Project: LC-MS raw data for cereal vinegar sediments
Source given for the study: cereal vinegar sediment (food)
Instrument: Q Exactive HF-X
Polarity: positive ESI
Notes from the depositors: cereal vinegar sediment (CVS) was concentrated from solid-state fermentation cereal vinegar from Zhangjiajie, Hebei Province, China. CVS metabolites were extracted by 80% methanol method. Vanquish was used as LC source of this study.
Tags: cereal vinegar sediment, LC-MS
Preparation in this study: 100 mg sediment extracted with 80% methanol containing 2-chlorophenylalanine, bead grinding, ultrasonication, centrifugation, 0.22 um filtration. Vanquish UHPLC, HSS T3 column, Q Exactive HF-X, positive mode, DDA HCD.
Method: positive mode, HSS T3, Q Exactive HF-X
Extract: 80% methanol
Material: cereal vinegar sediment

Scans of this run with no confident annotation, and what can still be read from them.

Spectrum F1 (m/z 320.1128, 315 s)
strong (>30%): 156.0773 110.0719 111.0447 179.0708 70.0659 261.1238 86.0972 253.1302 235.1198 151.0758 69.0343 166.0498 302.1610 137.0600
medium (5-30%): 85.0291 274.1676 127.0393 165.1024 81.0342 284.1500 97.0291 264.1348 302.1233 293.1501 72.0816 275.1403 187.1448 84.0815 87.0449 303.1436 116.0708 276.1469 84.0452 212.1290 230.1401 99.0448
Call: Fragments with one fitting formula: 156.0773 C6H10N3O2+, 127.0393 C6H7O3+, 116.0708 C5H10NO2+, 111.0447 C6H7O2+, 110.0719 C5H8N3+, 99.0448 C5H7O2+, 97.0291 C5H5O2+, 87.0449 C4H7O2+, 86.0972 C5H12N+, 85.0291 C4H5O2+, 84.0815 C5H10N+, 84.0452 C4H6NO+, 81.0342 C5H5O+, 72.0816 C4H10N+, 70.0659 C4H8N+, 69.0343 C4H5O+.

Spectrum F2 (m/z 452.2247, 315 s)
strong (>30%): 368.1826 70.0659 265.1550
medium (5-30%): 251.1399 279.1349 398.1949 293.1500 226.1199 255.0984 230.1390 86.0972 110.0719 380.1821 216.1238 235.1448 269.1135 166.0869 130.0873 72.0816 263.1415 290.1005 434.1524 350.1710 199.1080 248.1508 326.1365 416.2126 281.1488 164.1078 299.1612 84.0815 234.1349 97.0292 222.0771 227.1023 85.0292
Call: Mass differences fit 3 H2O to 398.1949. Fragments with one fitting formula: 164.1078 C10H14NO+, 130.0873 C6H12NO2+, 110.0719 C5H8N3+, 97.0292 C5H5O2+, 86.0972 C5H12N+, 85.0292 C4H5O2+, 84.0815 C5H10N+, 72.0816 C4H10N+, 70.0659 C4H8N+.

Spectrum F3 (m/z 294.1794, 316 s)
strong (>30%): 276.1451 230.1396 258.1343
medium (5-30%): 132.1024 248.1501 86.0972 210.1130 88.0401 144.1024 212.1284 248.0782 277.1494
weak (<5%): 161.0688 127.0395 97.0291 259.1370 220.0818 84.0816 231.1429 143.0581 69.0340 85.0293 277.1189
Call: Likely formula C15H23N3O3 ([M+H]+, ion C15H24N3O3+).

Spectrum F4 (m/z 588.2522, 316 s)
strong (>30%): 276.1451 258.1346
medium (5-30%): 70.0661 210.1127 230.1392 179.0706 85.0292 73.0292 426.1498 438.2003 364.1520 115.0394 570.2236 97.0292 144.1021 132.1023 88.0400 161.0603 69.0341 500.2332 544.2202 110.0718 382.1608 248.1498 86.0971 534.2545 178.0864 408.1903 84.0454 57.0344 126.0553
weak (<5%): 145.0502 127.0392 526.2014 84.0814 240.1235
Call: Fragments with one fitting formula: 132.1023 C6H14NO2+, 126.0553 C6H8NO2+, 115.0394 C5H7O3+, 110.0718 C5H8N3+, 97.0292 C5H5O2+, 88.0400 C3H6NO2+, 86.0971 C5H12N+, 85.0292 C4H5O2+, 73.0292 C3H5O2+, 69.0341 C4H5O+. Tentative formulas, best first: C22H43N3O13P+ (score 0.29, explains 87%).

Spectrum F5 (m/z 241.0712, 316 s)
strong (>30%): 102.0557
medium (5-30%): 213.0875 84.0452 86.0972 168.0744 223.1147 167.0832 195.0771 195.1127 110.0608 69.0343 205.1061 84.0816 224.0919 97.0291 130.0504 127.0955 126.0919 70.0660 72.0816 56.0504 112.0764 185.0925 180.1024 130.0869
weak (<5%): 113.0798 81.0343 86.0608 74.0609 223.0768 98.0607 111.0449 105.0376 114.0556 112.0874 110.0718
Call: Fragments with one fitting formula: 130.0504 C5H8NO3+, 110.0608 C6H8NO+, 102.0557 C4H8NO2+, 97.0291 C5H5O2+, 84.0452 C4H6NO+, 70.0660 C4H8N+, 69.0343 C4H5O+.

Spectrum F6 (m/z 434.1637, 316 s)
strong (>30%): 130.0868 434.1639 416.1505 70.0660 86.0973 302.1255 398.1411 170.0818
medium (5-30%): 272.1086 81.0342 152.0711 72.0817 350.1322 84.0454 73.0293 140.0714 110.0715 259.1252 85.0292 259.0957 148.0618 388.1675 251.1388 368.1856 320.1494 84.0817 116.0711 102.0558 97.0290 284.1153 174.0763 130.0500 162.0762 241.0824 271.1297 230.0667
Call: Fragments with one fitting formula: 170.0818 C8H12NO3+, 152.0711 C8H10NO2+, 140.0714 C7H10NO2+, 130.0868 C6H12NO2+, 130.0500 C5H8NO3+, 116.0711 C5H10NO2+, 110.0715 C5H8N3+, 102.0558 C4H8NO2+, 97.0290 C5H5O2+, 86.0973 C5H12N+, 85.0292 C4H5O2+, 84.0817 C5H10N+, 84.0454 C4H6NO+, 81.0342 C5H5O+, 73.0293 C3H5O2+, 70.0660 C4H8N+.

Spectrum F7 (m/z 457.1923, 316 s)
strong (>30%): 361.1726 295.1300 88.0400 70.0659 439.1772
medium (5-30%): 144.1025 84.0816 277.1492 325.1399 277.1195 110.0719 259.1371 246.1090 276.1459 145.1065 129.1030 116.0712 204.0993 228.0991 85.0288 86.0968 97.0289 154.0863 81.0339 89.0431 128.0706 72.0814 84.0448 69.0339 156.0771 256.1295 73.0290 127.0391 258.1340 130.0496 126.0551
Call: Fragments with one fitting formula: 156.0771 C6H10N3O2+, 144.1025 C7H14NO2+, 129.1030 C6H13N2O+, 127.0391 C6H7O3+, 126.0551 C6H8NO2+, 116.0712 C5H10NO2+, 110.0719 C5H8N3+, 97.0289 C5H5O2+, 88.0400 C3H6NO2+, 86.0968 C5H12N+, 85.0288 C4H5O2+, 84.0816 C5H10N+, 84.0448 C4H6NO+, 81.0339 C5H5O+, 73.0290 C3H5O2+, 72.0814 C4H10N+, 70.0659 C4H8N+, 69.0339 C4H5O+. Tentative formulas, best first: C19H29N4O9+ (score 0.12, explains 82%).

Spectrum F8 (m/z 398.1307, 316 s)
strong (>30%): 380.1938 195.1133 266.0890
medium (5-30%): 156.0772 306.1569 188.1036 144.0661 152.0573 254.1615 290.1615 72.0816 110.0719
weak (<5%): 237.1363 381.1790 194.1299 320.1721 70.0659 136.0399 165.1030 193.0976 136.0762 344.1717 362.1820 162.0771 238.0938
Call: Mass differences fit C5H8O4 to 266.0890. Fragments with one fitting formula: 156.0772 C6H10N3O2+, 144.0661 C6H10NO3+, 110.0719 C5H8N3+, 72.0816 C4H10N+.

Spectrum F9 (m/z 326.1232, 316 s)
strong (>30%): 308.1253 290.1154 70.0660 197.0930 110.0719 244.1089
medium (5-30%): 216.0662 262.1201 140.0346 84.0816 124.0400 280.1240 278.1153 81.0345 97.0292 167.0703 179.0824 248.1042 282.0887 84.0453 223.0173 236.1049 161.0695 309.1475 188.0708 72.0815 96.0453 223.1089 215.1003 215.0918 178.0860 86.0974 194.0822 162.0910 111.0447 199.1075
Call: Fragments with one fitting formula: 140.0346 C6H6NO3+, 124.0400 C6H6NO2+, 111.0447 C6H7O2+, 110.0719 C5H8N3+, 97.0292 C5H5O2+, 96.0453 C5H6NO+, 86.0974 C5H12N+, 84.0816 C5H10N+, 84.0453 C4H6NO+, 72.0815 C4H10N+, 70.0660 C4H8N+.

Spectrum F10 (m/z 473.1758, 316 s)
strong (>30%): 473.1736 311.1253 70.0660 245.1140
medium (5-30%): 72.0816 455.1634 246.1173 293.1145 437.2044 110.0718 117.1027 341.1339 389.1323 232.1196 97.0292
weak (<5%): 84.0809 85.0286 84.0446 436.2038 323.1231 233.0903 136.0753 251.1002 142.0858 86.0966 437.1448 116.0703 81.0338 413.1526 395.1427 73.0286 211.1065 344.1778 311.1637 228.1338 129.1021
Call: Mass differences fit C6H10O5 to 311.1253, C6H12O6 to 293.1145. Tentative formulas, best first: C20H29N2O11+ (score 0.70, explains 76%). If right, neutral C20H28N2O11, [M+H]+. Under C20H29N2O11+: assigned ions: 311.1253 C14H19N2O6+, 293.1145 C14H17N2O5+, 245.1140 C10H17N2O5+, 232.1196 C10H18NO5+, 129.1021 C6H13N2O+, 117.1027 C5H13N2O+, 116.0703 C5H10NO2+, 97.0292 C5H5O2+, 86.0966 C5H12N+, 85.0286 C4H5O2+, 84.0809 C5H10N+, 84.0446 C4H6NO+, 81.0338 C5H5O+, 73.0286 C3H5O2+, 72.0816 C4H10N+, 70.0660 C4H8N+.

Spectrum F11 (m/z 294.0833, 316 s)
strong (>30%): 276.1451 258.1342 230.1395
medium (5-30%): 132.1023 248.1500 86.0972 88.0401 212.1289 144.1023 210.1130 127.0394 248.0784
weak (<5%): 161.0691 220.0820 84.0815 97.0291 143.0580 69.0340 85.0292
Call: Fragments with one fitting formula: 132.1023 C6H14NO2+, 127.0394 C6H7O3+, 88.0401 C3H6NO2+, 86.0972 C5H12N+.

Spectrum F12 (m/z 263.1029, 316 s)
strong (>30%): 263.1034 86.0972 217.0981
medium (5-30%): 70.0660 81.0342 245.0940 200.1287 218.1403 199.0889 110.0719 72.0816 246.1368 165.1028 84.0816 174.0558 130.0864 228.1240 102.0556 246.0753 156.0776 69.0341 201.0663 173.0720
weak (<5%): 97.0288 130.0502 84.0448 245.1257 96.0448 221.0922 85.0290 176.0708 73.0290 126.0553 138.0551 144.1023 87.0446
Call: Ion formula probably C13H15N2O4+. A better scan would help confirm this. Estimated probability 0.80.
Annotated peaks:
69.0341 C4H5O+ loss of C9H10N2O3
70.0660 C4H8N+ loss of C9H7NO4
72.0816 C4H10N+ loss of C9H5NO4
73.0290 C3H5O2+ loss of C10H10N2O2
81.0342 C5H5O+ loss of C8H10N2O3
84.0448 C4H6NO+ loss of C9H9NO3
84.0816 C5H10N+ loss of C8H5NO4
85.0290 C4H5O2+ loss of C9H10N2O2
87.0446 C4H7O2+ loss of C9H8N2O2
96.0448 C5H6NO+ loss of C8H9NO3
97.0288 C5H5O2+ loss of C8H10N2O2
102.0556 C4H8NO2+ loss of C9H7NO2
126.0553 C6H8NO2+ loss of C7H7NO2
130.0502 C5H8NO3+ loss of C8H7NO
138.0551 C7H8NO2+ loss of C6H7NO2
165.1028 C9H13N2O+ loss of C4H2O3
173.0720 C10H9N2O+ loss of C3H6O3
174.0558 C10H8NO2+ loss of C3H7NO2
176.0708 C10H10NO2+ loss of C3H5NO2
201.0663 C11H9N2O2+ loss of C2H6O2
217.0981 C12H13N2O2+ loss of CH2O2
221.0922 C11H13N2O3+ loss of C2H2O
245.0940 C13H13N2O3+ loss of H2O
263.1034 C13H15N2O4+ (precursor)

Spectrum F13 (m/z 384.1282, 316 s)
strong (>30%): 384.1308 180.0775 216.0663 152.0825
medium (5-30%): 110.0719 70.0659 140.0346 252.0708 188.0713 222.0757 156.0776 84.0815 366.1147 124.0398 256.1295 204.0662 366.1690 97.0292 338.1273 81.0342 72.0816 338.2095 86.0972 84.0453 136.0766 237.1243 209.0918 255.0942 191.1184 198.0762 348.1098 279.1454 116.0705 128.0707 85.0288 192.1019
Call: Mass differences fit C6H10O5 to 222.0757, C6H12O6 to 204.0662. Fragments with one fitting formula: 156.0776 C6H10N3O2+, 152.0825 C7H10N3O+, 140.0346 C6H6NO3+, 136.0766 C8H10NO+, 124.0398 C6H6NO2+, 110.0719 C5H8N3+, 97.0292 C5H5O2+, 86.0972 C5H12N+, 85.0288 C4H5O2+, 84.0815 C5H10N+, 84.0453 C4H6NO+, 81.0342 C5H5O+, 72.0816 C4H10N+, 70.0659 C4H8N+.

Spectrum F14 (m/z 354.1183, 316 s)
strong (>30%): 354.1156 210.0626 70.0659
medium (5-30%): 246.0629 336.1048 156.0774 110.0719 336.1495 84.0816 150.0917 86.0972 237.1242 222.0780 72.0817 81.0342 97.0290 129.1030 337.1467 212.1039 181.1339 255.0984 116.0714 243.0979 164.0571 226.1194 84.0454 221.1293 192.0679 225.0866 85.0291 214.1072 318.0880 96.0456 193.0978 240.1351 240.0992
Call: Mass differences fit C5H8O4 to 222.0780. Fragments with one fitting formula: 164.0571 C6H6N5O+, 156.0774 C6H10N3O2+, 150.0917 C9H12NO+, 129.1030 C6H13N2O+, 116.0714 C5H10NO2+, 110.0719 C5H8N3+, 97.0290 C5H5O2+, 86.0972 C5H12N+, 85.0291 C4H5O2+, 84.0816 C5H10N+, 81.0342 C5H5O+, 70.0659 C4H8N+.

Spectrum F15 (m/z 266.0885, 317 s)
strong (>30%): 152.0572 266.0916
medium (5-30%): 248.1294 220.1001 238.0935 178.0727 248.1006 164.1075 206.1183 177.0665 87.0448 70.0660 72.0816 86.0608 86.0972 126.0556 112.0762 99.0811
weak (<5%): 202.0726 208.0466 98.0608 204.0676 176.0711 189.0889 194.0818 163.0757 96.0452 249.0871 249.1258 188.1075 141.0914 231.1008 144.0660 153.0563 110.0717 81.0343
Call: Fragments with one fitting formula: 126.0556 C6H8NO2+, 87.0448 C4H7O2+, 86.0608 C4H8NO+, 72.0816 C4H10N+, 70.0660 C4H8N+.

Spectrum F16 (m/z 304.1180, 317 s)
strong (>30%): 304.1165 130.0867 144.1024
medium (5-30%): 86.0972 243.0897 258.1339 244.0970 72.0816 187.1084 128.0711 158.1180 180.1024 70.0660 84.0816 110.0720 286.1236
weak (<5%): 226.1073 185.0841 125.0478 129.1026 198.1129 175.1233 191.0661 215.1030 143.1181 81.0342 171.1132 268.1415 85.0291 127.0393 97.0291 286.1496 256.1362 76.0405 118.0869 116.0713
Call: Tentative formulas, best first: C16H18NO5+ (score 0.88, explains 70%). If right, neutral C16H17NO5, [M+H]+. Under C16H18NO5+: fragments: 244.0970 C14H14NO3+, 180.1024 C10H14NO2+, 130.0867 C6H12NO2+, 128.0711 C6H10NO2+, 86.0972 C5H12N+, 84.0816 C5H10N+, 72.0816 C4H10N+, 70.0660 C4H8N+.
